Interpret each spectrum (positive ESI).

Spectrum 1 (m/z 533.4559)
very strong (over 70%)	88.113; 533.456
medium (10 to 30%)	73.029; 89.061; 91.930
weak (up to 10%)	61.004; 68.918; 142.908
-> The ion is C32H62NaO4+. This ion alone may not settle the call. Eluted at 1.5 min.

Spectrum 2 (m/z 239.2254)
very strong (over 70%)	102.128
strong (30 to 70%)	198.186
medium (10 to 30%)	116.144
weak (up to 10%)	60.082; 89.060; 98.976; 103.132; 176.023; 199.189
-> By mass alone: 116.144 C7H18N+, 102.128 C6H16N+. No formula scored well. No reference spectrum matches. Eluted at 1.5 min.

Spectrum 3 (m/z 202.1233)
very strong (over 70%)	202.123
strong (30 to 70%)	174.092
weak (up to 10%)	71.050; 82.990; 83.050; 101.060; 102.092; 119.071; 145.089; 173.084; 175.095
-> Tentatively 6-ethoxy-2,4-dimethylquinoline, CCOc1ccc2nc(C)cc(C)c2c1 (C13H15NO, [M+H]+). Estimated probability 0.65. Eluted at 1.6 min.
Chance of each structure for C13H15NO [M+H]+: 6-ethoxy-2,4-dimethylquinoline, CCOc1ccc2nc(C)cc(C)c2c1, p=65%; other, p=35%
Peak assignments: 202.123 = C13H16NO+ precursor; 174.092 = C11H12NO+ (loss of C2H4); 71.050 = C4H7O+

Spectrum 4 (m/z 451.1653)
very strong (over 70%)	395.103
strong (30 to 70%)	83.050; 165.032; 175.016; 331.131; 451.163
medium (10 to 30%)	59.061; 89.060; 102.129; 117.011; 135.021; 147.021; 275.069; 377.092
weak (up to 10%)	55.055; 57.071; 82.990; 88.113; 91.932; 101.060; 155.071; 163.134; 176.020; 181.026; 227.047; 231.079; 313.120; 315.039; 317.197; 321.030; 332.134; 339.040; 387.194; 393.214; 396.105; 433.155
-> Ion formula probably C19H33O8P2+. Estimated probability 0.61. Eluted at 1.7 min.
Peak assignments: 451.163 = C19H33O8P2+ precursor; 433.155 = C19H31O7P2+ (loss of H2O); 395.103 = C15H25O8P2+ (loss of C4H8); 377.092 = C15H23O7P2+ (loss of C4H10O); 339.040 = C11H17O8P2+; 321.030 = C11H15O7P2+; 313.120 = C15H22O5P+; 231.079 = C10H16O4P+; 227.047 = C10H12O4P+; 175.016 = C6H8O4P+; 165.032 = C5H10O4P+; 147.021 = C5H8O3P+; 135.021 = C4H8O3P+; 89.060 = C4H9O2+; 83.050 = C5H7O+; 57.071 = C4H9+

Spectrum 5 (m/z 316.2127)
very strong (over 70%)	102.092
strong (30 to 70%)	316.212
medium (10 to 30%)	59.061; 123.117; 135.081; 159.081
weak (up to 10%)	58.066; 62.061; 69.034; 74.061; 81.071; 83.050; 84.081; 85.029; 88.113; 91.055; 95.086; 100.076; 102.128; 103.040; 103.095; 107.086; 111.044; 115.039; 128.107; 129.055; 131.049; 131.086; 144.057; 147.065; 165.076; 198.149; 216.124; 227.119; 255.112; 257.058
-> Ion formula probably C16H30NO5+. This scan alone may not settle the call. Estimated probability 0.78. Eluted at 1.8 min.
Peak assignments: 316.212 = C16H30NO5+ precursor; 165.076 = C6H13O5+; 159.081 = C11H11O+; 135.081 = C9H11O+; 131.086 = C10H11+; 129.055 = C6H9O3+; 123.117 = C9H15+; 115.039 = C5H7O3+; 107.086 = C8H11+; 102.128 = C6H16N+; 102.092 = C5H12NO+; 88.113 = C5H14N+; 85.029 = C4H5O2+; 84.081 = C5H10N+; 81.071 = C6H9+; 69.034 = C4H5O+; 62.061 = C2H8NO+

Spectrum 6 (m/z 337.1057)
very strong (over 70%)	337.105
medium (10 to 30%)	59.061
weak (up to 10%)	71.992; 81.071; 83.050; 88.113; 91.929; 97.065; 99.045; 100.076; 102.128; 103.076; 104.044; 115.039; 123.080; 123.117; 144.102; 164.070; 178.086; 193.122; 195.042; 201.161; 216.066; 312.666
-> Ion formula probably C15H22KO6+. This ion alone may not settle the call. Eluted at 1.8 min.

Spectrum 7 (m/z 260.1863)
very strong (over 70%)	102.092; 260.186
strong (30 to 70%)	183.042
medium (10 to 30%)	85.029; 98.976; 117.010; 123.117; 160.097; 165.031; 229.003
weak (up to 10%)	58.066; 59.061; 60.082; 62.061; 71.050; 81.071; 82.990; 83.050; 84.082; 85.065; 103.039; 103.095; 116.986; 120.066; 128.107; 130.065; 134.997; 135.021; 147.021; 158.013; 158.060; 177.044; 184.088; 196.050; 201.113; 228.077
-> Ion formula probably C13H26NO4+. Estimated probability 0.53. Eluted at 1.9 min.
Peak assignments: 260.186 = C13H26NO4+ precursor; 160.097 = C7H14NO3+; 128.107 = C7H14NO+; 123.117 = C9H15+; 120.066 = C4H10NO3+; 102.092 = C5H12NO+; 85.029 = C4H5O2+; 84.082 = C5H10N+; 83.050 = C5H7O+; 81.071 = C6H9+; 62.061 = C2H8NO+

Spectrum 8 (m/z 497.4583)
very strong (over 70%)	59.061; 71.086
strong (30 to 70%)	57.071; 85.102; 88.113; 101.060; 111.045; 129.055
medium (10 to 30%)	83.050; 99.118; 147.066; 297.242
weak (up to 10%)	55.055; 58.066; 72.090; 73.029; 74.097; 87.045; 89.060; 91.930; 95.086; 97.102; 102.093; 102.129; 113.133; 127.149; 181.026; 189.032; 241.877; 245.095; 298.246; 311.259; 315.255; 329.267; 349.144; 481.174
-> The ion is C31H61O4+. Likely class: Fatty Acyls. Estimated probability 0.98. Eluted at 1.9 min.
Peak assignments: 311.259 = C19H35O3+; 297.242 = C18H33O3+; 147.066 = C6H11O4+; 129.055 = C6H9O3+; 113.133 = C8H17+; 111.045 = C6H7O2+; 101.060 = C5H9O2+; 99.118 = C7H15+; 87.045 = C4H7O2+; 85.102 = C6H13+; 83.050 = C5H7O+; 71.086 = C5H11+; 57.071 = C4H9+; 55.055 = C4H7+

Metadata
Sample origin: Homo sapiens
Mass spectrometer: Q-Exactive
Preparation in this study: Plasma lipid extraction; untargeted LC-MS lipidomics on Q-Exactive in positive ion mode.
Method: positive mode LC-MS, Q-Exactive
Clinical group: normal control
Material: plasma
Project: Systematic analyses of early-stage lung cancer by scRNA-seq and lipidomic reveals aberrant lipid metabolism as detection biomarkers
